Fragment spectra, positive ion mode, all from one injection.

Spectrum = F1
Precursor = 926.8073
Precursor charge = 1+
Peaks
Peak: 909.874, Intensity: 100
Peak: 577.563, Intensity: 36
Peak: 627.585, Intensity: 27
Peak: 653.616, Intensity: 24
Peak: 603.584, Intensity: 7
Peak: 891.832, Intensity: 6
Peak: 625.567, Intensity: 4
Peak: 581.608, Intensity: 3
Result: Best ion formula, uncertain: C59H108NO6+. Much of the strong signal is not assigned to this ion. Retention 68.3 min.

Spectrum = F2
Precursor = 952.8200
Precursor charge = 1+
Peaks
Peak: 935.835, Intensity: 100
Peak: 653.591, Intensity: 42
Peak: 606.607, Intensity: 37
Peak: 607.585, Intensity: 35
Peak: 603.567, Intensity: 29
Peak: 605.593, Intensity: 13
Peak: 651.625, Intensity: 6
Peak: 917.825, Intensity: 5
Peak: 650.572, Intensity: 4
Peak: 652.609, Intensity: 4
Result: Best ion formula, uncertain: C61H110NO6+. This scan alone may not settle the call. Retention 68.3 min.
Peak assignments: 603.567: C40H75O3+ | 606.607: C44H78+• | 651.625: C42H83O4+

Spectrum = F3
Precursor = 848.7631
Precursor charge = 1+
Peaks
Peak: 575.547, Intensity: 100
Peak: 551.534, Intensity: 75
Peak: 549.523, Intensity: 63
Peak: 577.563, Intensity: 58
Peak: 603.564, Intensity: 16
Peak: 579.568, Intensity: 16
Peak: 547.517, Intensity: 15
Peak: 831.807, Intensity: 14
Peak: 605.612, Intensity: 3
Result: Ion formula C53H102NO6+; adduct and structure open. This scan alone may not settle the call. Retention 68.5 min.

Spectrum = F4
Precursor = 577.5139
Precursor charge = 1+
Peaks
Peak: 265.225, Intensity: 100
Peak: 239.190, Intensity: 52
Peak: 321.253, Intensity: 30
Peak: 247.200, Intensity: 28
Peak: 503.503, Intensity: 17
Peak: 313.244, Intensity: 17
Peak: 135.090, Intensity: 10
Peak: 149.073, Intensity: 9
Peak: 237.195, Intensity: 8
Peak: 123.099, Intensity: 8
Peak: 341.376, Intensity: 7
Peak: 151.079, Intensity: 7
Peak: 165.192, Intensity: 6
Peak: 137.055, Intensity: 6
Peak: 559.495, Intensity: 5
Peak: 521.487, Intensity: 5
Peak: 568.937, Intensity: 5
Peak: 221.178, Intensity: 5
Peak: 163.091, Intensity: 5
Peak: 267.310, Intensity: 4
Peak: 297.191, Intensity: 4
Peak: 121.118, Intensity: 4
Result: Ion formula C37H69O4+; adduct and structure open. This scan alone may not settle the call. Retention 68.5 min.

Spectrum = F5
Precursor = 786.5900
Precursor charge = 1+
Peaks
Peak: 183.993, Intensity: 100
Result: Best ion formula, uncertain: C44H85NO8P+. Likely class: Glycerophospholipids. Retention 68.5 min.

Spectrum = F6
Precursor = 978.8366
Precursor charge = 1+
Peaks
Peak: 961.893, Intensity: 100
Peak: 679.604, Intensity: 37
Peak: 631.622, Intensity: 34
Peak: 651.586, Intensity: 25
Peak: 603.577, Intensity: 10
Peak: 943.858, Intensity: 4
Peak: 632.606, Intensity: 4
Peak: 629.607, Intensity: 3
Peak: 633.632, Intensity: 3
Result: Best ion formula, uncertain: C63H112NO6+. This scan alone may not settle the call. Retention 68.6 min.

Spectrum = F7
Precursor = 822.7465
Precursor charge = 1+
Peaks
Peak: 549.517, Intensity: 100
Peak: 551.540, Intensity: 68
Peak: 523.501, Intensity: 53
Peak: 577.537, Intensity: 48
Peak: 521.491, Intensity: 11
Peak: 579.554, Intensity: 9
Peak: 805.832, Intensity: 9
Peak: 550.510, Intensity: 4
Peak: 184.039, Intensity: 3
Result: Best ion formula, uncertain: C51H100NO6+. Retention 68.7 min.

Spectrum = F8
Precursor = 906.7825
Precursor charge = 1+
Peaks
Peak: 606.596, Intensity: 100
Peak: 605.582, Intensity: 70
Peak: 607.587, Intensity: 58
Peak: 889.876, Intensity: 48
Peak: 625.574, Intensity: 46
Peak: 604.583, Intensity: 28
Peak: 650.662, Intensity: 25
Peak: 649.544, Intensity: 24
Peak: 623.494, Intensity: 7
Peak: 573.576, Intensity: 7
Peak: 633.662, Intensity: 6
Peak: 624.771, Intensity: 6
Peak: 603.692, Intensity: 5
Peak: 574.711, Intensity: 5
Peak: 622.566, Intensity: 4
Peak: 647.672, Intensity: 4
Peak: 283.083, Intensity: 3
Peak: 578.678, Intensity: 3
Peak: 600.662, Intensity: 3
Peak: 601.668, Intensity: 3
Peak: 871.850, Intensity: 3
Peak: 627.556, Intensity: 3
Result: Best ion formula, uncertain: C59H104NO5+. This ion alone may not settle the call. Retention 68.7 min.

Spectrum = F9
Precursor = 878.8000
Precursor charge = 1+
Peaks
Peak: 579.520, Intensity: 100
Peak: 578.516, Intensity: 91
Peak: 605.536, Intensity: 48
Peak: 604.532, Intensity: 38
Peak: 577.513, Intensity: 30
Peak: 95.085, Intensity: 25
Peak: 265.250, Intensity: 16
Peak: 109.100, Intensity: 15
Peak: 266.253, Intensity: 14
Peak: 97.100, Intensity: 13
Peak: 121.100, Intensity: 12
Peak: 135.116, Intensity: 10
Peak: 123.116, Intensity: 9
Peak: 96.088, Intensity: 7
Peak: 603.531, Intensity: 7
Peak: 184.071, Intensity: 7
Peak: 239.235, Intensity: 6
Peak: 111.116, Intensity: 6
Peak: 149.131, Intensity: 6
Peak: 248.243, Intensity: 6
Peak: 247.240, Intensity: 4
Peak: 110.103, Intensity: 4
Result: Best ion formula, uncertain: C55H106NO6+. What was isolated is the M+2 isotope of that ion. Retention 68.8 min.

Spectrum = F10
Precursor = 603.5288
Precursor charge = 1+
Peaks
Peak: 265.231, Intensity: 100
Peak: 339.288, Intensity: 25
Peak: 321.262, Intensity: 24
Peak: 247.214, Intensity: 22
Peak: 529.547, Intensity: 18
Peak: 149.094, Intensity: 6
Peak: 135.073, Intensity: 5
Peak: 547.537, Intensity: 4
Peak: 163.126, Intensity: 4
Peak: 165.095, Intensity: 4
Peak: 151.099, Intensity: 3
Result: Best ion formula, uncertain: C39H71O4+. Retention 68.8 min.

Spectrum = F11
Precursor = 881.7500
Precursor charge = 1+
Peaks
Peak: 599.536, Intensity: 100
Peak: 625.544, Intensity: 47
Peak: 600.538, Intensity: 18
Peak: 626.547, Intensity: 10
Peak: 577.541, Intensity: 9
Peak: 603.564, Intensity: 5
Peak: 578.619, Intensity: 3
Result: Likely formula C55H102O6 ([M+Na]+, ion C55H102NaO6+). This scan alone may not settle the call. Retention 68.9 min.

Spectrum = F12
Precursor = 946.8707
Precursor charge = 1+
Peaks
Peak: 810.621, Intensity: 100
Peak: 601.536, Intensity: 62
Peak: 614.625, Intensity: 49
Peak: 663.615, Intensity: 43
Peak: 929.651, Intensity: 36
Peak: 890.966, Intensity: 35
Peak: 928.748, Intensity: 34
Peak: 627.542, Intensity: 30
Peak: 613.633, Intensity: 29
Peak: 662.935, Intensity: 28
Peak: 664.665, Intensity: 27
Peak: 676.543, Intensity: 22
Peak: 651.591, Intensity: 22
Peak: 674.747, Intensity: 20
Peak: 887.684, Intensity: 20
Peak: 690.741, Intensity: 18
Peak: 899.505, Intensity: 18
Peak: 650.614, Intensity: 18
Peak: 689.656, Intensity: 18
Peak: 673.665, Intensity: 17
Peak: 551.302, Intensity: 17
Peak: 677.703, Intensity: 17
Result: Best ion formula, uncertain: C60H116NO6+. Retention 68.9 min.

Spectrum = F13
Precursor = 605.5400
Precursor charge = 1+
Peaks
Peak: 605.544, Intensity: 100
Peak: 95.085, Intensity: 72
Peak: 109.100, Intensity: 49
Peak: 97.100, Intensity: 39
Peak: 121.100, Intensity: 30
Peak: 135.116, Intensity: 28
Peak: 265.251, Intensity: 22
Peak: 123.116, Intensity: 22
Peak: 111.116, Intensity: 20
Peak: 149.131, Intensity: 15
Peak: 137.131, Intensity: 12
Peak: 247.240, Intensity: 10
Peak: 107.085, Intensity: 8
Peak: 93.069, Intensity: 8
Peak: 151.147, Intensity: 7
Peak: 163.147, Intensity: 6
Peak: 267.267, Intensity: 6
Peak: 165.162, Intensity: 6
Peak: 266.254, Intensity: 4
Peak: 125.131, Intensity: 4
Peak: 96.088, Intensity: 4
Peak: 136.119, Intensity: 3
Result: Fragments with one fitting formula: 165.162 C12H21+, 163.147 C12H19+, 151.147 C11H19+, 149.131 C11H17+, 137.131 C10H17+, 135.116 C10H15+, 123.116 C9H15+, 121.100 C9H13+, 111.116 C8H15+, 109.100 C8H13+, 107.085 C8H11+, 97.100 C7H13+, 95.085 C7H11+, 93.069 C7H9+. Candidate ion formulas, none certain: C34H73N2O6+ (95% of fragment height). Retention 69.2 min.

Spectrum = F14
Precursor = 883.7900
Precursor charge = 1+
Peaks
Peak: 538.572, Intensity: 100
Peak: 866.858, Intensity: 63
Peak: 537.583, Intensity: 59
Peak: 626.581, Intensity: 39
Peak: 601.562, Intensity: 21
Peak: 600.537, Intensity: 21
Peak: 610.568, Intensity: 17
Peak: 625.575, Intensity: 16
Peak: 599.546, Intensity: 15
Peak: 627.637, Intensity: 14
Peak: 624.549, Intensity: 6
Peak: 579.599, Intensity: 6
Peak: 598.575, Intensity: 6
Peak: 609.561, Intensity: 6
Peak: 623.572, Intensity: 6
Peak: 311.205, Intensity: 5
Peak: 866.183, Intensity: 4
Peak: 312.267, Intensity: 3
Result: Best ion formula, uncertain: C57H104NO5+. What was isolated is the M+1 isotope of that ion. Retention 69.3 min.

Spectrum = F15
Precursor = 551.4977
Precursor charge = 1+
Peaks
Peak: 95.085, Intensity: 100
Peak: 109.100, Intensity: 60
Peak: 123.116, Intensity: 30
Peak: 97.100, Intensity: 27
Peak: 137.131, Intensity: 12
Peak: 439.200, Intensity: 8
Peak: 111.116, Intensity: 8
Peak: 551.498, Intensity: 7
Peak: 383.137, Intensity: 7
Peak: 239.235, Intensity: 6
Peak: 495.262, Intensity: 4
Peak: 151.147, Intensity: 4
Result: Ion formula C35H67O4+; adduct and structure open. Retention 69.3 min.
Peak assignments: 95.085: C7H11+ | 97.100: C7H13+ | 109.100: C8H13+ | 111.116: C8H15+ | 123.116: C9H15+ | 137.131: C10H17+ | 239.235: C16H31O+ | 551.498: C35H67O4+ (precursor)

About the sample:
Sample origin: Homo sapiens
MS platform: LTQ Orbitrap Velos
Preparation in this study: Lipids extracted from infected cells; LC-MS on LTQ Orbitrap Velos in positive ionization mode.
Sample metadata: time: 0 h post-infection; method: lipidomics, positive ionization, LTQ Orbitrap Velos; treatment: mock infection; dose: MOI 5; strain: 2B4; material: cells
Project: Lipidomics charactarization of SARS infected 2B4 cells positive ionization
Keywords: proteomics
MassIVE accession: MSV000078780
